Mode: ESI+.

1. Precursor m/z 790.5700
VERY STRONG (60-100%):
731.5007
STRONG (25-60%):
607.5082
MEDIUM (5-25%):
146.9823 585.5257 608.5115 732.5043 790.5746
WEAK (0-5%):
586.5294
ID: Ion C44H82NNaO7P+, likely [M+Na]+ of C44H82NO7P; structure open. Likely class: Glycerophospholipids. Retention time: 1196 s.
Peak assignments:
146.9823: C2H5NaO4P+
585.5257: C39H69O3+
731.5007: C41H73NaO7P+ loss of C3H9N
790.5746: C44H82NNaO7P+ (precursor)

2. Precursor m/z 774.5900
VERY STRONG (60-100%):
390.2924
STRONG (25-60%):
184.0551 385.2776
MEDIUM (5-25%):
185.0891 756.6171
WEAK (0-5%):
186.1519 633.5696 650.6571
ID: Best ion formula, uncertain: C46H80NO8+. Retention time: 1200 s.
Peak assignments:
385.2776: C28H35N+•
390.2924: C28H38O+•

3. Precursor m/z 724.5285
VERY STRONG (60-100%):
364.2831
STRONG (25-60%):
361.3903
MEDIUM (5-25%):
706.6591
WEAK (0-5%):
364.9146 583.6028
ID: The ion is C41H75NO7P+. This scan alone may not settle the call. Retention time: 1208 s.

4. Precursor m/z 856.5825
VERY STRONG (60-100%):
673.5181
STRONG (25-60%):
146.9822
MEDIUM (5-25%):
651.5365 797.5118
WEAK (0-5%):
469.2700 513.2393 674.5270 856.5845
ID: A weak lead: PC 40:6, C48H84NO8P, [M+Na]+. Retention time: 1210 s.
Peak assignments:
146.9822: C2H5NaO4P+
513.2393: C27H39NaO6P+
651.5365: C43H71O4+
797.5118: C45H75NaO8P+ loss of C3H9N
856.5845: C48H84NNaO8P+ (precursor)

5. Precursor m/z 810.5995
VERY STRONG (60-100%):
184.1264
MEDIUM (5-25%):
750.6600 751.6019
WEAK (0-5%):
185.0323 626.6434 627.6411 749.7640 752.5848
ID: Best ion formula, uncertain: C46H85NO8P+. This scan alone may not settle the call. Retention time: 1232 s.

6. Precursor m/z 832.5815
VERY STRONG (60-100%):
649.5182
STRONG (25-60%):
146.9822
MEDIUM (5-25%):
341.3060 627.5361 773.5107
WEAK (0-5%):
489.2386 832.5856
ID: A weak lead: PC 38:4, C46H84NO8P, [M+Na]+. Retention time: 1238 s.
Peak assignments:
146.9822: C2H5NaO4P+
341.3060: C21H41O3+
489.2386: C25H39NaO6P+
773.5107: C43H75NaO8P+ loss of C3H9N
832.5856: C46H84NNaO8P+ (precursor)

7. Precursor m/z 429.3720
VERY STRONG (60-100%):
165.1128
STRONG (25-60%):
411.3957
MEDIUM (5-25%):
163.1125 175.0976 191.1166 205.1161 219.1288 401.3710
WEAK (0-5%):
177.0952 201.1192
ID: The ion is C29H49O2+. This scan alone may not settle the call. Much of the strong signal is not assigned to this ion. Retention time: 1245 s.

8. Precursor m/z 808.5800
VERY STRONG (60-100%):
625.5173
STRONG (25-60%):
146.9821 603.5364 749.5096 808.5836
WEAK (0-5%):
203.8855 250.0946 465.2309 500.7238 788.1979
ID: Best ion formula, uncertain: C44H84NNaO8P+. Likely class: Glycerophospholipids. Retention time: 1248 s.
Peak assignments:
146.9821: C2H5NaO4P+
603.5364: C39H71O4+
749.5096: C41H75NaO8P+ loss of C3H9N
808.5836: C44H84NNaO8P+ (precursor)

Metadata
Source: Homo sapiens
Mass spectrometer: LTQ Velos ETD
Method: LC-MS/MS lipidomics, positive mode
Material: blood plasma
Data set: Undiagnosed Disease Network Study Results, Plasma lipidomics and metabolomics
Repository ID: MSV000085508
